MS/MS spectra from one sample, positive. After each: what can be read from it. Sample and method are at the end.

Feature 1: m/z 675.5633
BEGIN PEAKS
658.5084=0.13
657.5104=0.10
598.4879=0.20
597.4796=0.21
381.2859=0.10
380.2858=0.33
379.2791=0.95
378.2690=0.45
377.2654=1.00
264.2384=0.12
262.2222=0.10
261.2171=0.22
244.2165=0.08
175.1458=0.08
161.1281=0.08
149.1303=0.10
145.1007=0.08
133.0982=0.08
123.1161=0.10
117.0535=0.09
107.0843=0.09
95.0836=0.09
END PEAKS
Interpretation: By mass alone: 145.1007 C11H13+, 117.0535 C5H9O3+. No formula scored well. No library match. Observed at 19.1 min.

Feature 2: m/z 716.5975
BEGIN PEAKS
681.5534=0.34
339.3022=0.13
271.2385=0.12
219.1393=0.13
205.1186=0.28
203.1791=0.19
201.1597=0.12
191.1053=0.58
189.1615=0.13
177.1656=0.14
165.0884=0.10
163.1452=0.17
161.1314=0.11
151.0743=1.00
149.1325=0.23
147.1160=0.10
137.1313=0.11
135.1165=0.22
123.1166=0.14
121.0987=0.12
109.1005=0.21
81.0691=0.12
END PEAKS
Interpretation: Ion formula probably C39H83NNaO8+. This ion alone may not settle the call. Estimated probability 0.57. Observed at 19.1 min.
Peak assignments: 203.1791 = C15H23+; 191.1053 = C12H15O2+; 151.0743 = C9H11O2+; 137.1313 = C10H17+; 109.1005 = C8H13+; 81.0691 = C6H9+

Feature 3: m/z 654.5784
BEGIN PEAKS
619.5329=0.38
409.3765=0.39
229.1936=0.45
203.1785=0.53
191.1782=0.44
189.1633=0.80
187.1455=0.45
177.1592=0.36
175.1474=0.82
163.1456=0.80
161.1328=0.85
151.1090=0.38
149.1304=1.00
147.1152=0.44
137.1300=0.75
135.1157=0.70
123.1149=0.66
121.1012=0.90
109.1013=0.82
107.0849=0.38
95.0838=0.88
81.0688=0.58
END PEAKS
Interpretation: By mass alone: 109.1013 C8H13+, 107.0849 C8H11+. No formula scored well. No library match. Observed at 19.3 min.

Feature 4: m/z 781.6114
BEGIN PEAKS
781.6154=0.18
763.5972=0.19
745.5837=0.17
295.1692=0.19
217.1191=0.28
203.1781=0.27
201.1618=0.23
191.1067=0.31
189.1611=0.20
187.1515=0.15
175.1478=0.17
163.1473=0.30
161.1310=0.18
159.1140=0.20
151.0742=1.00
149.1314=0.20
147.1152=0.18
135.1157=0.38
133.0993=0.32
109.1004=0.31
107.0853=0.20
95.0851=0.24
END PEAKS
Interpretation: Ion formula probably C53H81O4+. Estimated probability 0.51. Observed at 19.1 min.
Peak assignments: 781.6154 = precursor; 763.5972 = C53H79O3+ loss of H2O; 295.1692 = C20H23O2+; 203.1781 = C15H23+; 191.1067 = C12H15O2+; 163.1473 = C12H19+; 151.0742 = C9H11O2+; 109.1004 = C8H13+; 107.0853 = C8H11+; 95.0851 = C7H11+

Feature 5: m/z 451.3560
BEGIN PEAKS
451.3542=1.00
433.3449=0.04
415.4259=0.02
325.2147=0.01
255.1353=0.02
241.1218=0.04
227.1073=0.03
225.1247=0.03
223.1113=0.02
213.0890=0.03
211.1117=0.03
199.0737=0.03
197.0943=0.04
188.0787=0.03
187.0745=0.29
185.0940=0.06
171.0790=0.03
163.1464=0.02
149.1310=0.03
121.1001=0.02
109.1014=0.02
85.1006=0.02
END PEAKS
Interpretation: [M+H]+ of C31H46O2; a weak lead is Phylloquinone, CC(=CCC1=C(C)C(=O)c2ccccc2C1=O)CCCC(C)CCCC(C)CCCC(C)C or something close to it. Class: Prenol lipids. Estimated probability 0.59. Observed at 19.0 min.
Chance of each structure: Phylloquinone, CC(=CCC1=C(C)C(=O)c2ccccc2C1=O)CCCC(C)CCCC(C)CCCC(C)C as [M+H]+ 23%; Cc1c2c(c3ccccc3c1O)OC(C)(CCCC(C)CCCC(C)CCCC(C)C)C=C2 as [M+H]+ 12%; 2-Hydroxy-vitamin K, CC(=CCC1C(=O)c2ccccc2C(=O)C1(C)O)CCCC(C)CCCC(C)CCCC(C)C as [M+H-H2O]+ 4%; 3-hydroxy-2-methyl-3-phytyl-2,3-dihydro-1,4-naphthoquinone, CC(=CCC1(O)C(=O)c2ccccc2C(=O)C1C)CCCC(C)CCCC(C)CCCC(C)C as [M+H-H2O]+ 3%; none of these 58%
Peak assignments: 451.3542 = precursor; 433.3449 = C31H45O+ loss of H2O; 325.2147 = C22H29O2+; 241.1218 = C16H17O2+; 223.1113 = C16H15O+; 211.1117 = C15H15O+; 199.0737 = C13H11O2+; 187.0745 = C12H11O2+; 171.0790 = C12H11O+; 109.1014 = C8H13+; 85.1006 = C6H13+

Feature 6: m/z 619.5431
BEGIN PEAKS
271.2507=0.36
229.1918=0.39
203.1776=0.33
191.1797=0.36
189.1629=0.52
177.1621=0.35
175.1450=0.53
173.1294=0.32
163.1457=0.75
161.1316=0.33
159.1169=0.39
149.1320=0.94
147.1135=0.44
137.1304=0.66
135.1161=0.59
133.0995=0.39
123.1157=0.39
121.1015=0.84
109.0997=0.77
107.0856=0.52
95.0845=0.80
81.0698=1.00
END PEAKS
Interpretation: By mass alone: 159.1169 C12H15+, 107.0856 C8H11+, 95.0845 C7H11+, 81.0698 C6H9+. No formula scored well. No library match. Observed at 19.2 min.

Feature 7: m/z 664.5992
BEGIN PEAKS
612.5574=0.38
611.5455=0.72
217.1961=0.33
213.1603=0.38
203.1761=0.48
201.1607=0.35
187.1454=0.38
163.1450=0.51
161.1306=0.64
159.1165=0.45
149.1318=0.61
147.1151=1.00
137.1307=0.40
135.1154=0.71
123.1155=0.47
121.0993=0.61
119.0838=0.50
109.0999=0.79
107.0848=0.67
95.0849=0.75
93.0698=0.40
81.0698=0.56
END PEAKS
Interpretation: By mass alone: 159.1165 C12H15+, 107.0848 C8H11+, 95.0849 C7H11+, 93.0698 C7H9+, 81.0698 C6H9+. No formula scored well. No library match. Observed at 19.2 min.

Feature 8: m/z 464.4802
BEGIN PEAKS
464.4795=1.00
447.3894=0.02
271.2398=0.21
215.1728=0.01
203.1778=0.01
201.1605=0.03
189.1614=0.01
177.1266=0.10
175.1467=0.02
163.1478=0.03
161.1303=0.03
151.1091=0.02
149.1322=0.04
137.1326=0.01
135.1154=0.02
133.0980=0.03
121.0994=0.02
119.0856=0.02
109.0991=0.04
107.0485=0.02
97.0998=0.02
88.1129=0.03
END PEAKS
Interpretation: Ion formula probably C31H62NO+. This ion alone may not settle the call. Observed at 19.2 min.

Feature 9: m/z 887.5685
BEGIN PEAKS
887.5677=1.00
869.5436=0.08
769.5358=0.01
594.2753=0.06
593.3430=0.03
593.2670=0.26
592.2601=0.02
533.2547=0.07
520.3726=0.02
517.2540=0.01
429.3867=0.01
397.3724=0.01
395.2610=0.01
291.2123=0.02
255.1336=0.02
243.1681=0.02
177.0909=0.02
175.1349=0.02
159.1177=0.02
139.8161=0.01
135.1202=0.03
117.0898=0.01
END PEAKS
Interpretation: Ion formula probably C55H75N4O6+. A better scan would help confirm this. Observed at 19.0 min.

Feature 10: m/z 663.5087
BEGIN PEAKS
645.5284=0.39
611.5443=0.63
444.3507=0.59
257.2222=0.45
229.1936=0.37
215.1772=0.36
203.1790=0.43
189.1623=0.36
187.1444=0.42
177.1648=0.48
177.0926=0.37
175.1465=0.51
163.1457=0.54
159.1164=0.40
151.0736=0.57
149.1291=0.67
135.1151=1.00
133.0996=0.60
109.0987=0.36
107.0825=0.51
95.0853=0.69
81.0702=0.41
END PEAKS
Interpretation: Ion formula C42H67N2O4+; adduct and structure open. This ion alone may not settle the call. Observed at 19.0 min.

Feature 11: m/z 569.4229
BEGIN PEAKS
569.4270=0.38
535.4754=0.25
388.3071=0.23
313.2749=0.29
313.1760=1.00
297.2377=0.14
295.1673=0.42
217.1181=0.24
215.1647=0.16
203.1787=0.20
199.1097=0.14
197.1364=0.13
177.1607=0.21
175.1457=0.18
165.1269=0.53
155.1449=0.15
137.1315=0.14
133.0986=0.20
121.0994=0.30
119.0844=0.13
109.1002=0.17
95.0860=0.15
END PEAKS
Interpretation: By mass alone: 165.1269 C11H17O+, 137.1315 C10H17+, 119.0844 C9H11+, 109.1002 C8H13+. No formula scored well. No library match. Observed at 19.2 min.

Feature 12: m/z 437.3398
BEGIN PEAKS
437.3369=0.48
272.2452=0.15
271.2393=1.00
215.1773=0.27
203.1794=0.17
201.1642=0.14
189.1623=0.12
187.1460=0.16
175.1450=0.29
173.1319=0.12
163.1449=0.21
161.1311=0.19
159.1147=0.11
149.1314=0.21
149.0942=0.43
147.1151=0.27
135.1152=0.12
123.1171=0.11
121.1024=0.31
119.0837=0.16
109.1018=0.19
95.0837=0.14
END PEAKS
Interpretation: Ion formula probably C30H45O2+. This ion alone may not settle the call. Much of the strong signal is not assigned to this ion. Observed at 19.1 min.

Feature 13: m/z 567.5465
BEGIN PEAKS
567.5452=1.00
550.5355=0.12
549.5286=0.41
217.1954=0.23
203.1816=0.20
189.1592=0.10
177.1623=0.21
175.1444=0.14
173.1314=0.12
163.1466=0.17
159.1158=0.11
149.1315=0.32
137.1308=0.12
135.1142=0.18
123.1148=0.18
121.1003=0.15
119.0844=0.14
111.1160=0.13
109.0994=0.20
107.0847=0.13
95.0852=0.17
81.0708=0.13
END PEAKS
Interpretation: By mass alone: 159.1158 C12H15+, 119.0844 C9H11+, 111.1160 C8H15+, 107.0847 C8H11+, 95.0852 C7H11+. No formula scored well. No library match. Observed at 19.4 min.

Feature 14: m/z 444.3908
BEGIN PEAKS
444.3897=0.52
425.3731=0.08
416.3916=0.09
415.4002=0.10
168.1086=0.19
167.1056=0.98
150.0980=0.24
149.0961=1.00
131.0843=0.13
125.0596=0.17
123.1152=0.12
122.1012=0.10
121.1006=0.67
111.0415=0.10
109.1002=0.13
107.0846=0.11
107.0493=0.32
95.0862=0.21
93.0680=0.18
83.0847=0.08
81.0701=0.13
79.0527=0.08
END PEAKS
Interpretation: By mass alone: 149.0961 C10H13O+, 131.0843 C10H11+, 125.0596 C7H9O2+, 109.1002 C8H13+, 107.0846 C8H11+, 107.0493 C7H7O+, 83.0847 C6H11+, 81.0701 C6H9+. No formula scored well. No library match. Observed at 19.1 min.

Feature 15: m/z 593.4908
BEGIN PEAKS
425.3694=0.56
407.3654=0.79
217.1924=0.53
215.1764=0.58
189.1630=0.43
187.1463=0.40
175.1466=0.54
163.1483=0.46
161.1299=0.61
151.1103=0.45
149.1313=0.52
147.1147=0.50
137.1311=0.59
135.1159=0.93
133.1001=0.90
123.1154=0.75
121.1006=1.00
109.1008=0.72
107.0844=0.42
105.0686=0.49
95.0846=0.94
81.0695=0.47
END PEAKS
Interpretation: Ion C40H65O3+, likely [M+H]+ of C40H64O3; structure open. Estimated probability 0.74. Observed at 19.2 min.
Chance of each structure for C40H64O3 [M+H]+: C=C(C)C1CCC2(COC(=O)C3C(C=C(C)C)C3(C)C)CCC3(C)C(CCC4C5(C)CCC(O)C(C)(C)C5CCC43C)C12 22%; none of these 78%
Peak assignments: 407.3654 = C30H47+; 189.1630 = C14H21+; 163.1483 = C12H19+; 151.1103 = C10H15O+; 137.1311 = C10H17+; 109.1008 = C8H13+; 107.0844 = C8H11+; 105.0686 = C8H9+; 95.0846 = C7H11+; 81.0695 = C6H9+

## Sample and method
Source given for the study: eudicotyledons
Acquired on: Maxis II q-TOF
Preparation in this study: Plant extracts analysed on a Maxis II q-TOF with MS2 acquisition; solvent blanks and pooled QC injections interspersed.
Project: Various plant parts
Repository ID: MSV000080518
